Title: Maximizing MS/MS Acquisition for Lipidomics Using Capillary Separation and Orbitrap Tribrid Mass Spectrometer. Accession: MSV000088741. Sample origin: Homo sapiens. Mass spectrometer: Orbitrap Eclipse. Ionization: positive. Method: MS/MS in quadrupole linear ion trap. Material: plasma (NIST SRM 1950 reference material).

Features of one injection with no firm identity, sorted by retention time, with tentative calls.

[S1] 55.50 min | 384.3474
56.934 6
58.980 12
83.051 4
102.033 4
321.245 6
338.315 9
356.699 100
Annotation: Tentative composition C23H46NO3+. Some main peaks are unassigned, so the spectrum may be mixed.

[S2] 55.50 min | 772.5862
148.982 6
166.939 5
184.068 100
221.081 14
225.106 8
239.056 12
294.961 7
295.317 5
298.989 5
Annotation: Tentative composition C43H83NO8P+. Some main peaks are unassigned, so the spectrum may be mixed.

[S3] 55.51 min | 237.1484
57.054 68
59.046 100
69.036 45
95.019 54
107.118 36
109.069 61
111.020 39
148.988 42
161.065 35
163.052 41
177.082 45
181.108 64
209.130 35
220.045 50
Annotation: Tentative composition C14H21O3+. Another ion of the same compound would help confirm this. Some main peaks are unassigned, so the spectrum may be mixed.

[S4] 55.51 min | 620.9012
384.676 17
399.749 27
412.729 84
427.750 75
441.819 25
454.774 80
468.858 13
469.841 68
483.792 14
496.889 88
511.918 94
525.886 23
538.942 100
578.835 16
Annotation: Reads as inorganic or metal-containing ion. Confidence 0.65.

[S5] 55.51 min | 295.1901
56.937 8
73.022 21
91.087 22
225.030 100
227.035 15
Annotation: Reads as siloxane background ion. A better scan would help confirm this. Confidence 0.93.

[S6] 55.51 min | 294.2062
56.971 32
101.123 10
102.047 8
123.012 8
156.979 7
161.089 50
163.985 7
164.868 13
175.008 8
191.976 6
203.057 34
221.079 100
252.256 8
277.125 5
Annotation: Tentative composition C17H28NO3+. Some main peaks are unassigned, so the spectrum may be mixed.

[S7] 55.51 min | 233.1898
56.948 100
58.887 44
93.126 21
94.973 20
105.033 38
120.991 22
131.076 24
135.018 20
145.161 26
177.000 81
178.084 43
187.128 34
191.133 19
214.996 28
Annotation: Unassigned.

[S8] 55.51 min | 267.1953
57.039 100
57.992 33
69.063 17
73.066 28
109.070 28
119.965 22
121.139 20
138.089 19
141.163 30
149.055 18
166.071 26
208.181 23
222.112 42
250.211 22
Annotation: No confident match or formula.

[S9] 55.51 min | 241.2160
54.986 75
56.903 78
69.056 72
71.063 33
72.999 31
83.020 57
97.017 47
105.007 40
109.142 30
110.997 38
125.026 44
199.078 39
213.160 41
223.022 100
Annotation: No confident match or formula.

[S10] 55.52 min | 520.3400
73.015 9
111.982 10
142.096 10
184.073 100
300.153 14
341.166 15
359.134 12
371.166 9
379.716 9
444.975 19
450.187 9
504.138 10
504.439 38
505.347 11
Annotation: Tentatively the lipid LPC 18:2 (C26H50NO7P, [M+H]+). Some main peaks are unassigned, so the spectrum may be mixed.

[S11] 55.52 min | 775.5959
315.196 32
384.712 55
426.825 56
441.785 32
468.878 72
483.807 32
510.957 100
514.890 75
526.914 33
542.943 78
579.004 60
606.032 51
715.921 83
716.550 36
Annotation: Tentative composition C42H84N2O8P+. Some main peaks are unassigned, so the spectrum may be mixed.

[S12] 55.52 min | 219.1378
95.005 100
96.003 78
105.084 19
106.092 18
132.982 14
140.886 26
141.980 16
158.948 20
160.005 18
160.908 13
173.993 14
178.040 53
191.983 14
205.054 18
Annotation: Tentative composition C14H19O2+. A better scan would help confirm this. Some main peaks are unassigned, so the spectrum may be mixed.

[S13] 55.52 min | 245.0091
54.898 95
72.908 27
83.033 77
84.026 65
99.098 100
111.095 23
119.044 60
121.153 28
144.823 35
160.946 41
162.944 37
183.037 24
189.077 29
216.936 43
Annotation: Unknown.

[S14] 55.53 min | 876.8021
82.981 9
123.143 9
184.036 59 <C8H8O5+•>
444.170 10
549.083 8
577.591 77 <C39H77O2+>
578.616 38
579.555 100
604.511 12
605.485 44
605.878 78
606.406 9
615.278 8
737.571 11
Annotation: Tentative composition C55H106NO6+. Confidence 0.84.

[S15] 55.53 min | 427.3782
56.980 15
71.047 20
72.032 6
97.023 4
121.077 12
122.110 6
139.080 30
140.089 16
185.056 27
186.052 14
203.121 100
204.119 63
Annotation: Ion formula C26H51O4+; adduct and structure open. A better scan would help confirm this. Some main peaks are unassigned, so the spectrum may be mixed.

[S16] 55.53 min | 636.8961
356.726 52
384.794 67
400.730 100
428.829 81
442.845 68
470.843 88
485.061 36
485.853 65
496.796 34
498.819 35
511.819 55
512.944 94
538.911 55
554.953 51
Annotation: Reads as inorganic or metal-containing ion. Confidence 0.65.

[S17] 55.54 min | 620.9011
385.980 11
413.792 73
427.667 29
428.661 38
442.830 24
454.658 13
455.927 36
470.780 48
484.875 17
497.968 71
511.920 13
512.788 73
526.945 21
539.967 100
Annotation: Reads as inorganic or metal-containing ion. Confidence 0.65.

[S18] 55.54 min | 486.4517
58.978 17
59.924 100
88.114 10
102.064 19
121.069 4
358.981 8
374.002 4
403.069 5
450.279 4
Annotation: Tentative composition C29H60NO4+. Some main peaks are unassigned, so the spectrum may be mixed.

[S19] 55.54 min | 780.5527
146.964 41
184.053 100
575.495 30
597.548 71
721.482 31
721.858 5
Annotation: Tentative composition C42H80NNaO8P+. Another ion of the same compound would help confirm this.

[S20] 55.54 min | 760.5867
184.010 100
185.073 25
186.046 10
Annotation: Ion formula C42H83NO8P+; adduct and structure open. A better scan would help confirm this.

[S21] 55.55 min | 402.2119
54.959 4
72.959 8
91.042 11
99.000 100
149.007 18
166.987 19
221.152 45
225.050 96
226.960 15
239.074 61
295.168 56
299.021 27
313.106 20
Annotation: Reads as siloxane background ion. A better scan would help confirm this. Confidence 0.93.

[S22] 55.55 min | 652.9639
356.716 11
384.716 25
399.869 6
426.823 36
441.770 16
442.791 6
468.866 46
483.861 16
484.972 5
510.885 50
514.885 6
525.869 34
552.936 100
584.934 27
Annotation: Reads as inorganic or metal-containing ion. Confidence 0.65.

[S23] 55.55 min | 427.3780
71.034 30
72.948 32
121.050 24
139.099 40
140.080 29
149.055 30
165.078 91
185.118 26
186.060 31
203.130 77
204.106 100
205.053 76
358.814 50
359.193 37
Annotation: Ion formula C26H51O4+; adduct and structure open. A better scan would help confirm this. Some main peaks are unassigned, so the spectrum may be mixed.

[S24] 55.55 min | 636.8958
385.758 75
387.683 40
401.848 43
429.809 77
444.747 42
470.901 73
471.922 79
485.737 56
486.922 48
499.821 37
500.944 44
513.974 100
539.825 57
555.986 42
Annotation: Reads as inorganic or metal-containing ion. Confidence 0.65.

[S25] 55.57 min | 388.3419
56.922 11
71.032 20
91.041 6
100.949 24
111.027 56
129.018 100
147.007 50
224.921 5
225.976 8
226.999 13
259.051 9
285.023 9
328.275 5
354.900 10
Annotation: Tentative composition C22H46NO4+.

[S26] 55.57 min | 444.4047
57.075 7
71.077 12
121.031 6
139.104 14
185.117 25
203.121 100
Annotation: Tentative composition C26H54NO4+. Some main peaks are unassigned, so the spectrum may be mixed.

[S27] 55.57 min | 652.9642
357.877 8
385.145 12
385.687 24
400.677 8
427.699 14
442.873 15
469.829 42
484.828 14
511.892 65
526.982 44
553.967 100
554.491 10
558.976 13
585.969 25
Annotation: Reads as inorganic or metal-containing ion. Confidence 0.65.

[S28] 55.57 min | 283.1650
54.989 11
88.064 39
142.052 100 <C9H6N2+•>
Annotation: Tentative composition C14H23N2O4+. A better scan would help confirm this. Confidence 0.73.
Structure candidates for C7H11NO2 [2M+H]+, most likely first: 1-morpholin-4-ylprop-2-en-1-one, C=CC(=O)N1CCOCC1, p=0.24; other, p=0.76

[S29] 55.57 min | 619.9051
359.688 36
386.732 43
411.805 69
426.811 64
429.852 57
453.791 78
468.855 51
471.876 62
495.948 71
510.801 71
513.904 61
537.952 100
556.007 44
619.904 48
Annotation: Reads as inorganic or metal-containing ion. Confidence 0.65.
